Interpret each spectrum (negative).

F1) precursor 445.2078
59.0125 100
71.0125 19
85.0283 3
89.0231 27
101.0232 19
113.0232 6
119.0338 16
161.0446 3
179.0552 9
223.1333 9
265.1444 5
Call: Best ion formula, uncertain: C21H33O10-. This spectrum alone may not be enough to confirm it. Collision energy 27.5.

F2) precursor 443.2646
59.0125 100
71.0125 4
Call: Best ion formula, uncertain: C23H39O8-. This spectrum alone may not be enough to confirm it. Collision energy 27.5.

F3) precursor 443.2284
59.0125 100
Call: Best ion formula, uncertain: C22H35O9-. Collision energy 27.5.

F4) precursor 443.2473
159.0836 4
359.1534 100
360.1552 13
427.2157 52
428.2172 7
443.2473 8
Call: Candidate ion formulas, none certain: C23H39O6S-, score 0.48. Collision energy 27.5.

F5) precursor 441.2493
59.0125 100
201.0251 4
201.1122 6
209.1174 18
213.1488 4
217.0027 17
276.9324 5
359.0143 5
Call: Best ion formula, uncertain: C23H37O8-. Collision energy 27.5.

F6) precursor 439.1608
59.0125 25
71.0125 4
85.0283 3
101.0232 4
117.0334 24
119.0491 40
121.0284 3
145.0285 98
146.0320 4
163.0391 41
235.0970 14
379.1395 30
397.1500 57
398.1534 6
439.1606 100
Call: Ion formula C21H27O10-; adduct and structure open. Collision energy 27.5.

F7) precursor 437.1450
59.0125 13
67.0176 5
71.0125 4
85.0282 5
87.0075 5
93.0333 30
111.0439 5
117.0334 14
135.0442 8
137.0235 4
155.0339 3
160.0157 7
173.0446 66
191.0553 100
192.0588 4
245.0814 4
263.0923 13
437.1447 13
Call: Likely formula C21H26O10 ([M-H]-, ion C21H25O10-). Collision energy 27.5.

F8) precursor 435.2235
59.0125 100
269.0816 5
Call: Ion formula C20H35O10-; adduct and structure open. Collision energy 27.5.

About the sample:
Organism listed for the study: Hemerocallis fulva
MS platform: Q Exactive
Project: Reference metabolome of Hemerocallis fulva, several tissues, redundant spectra removed
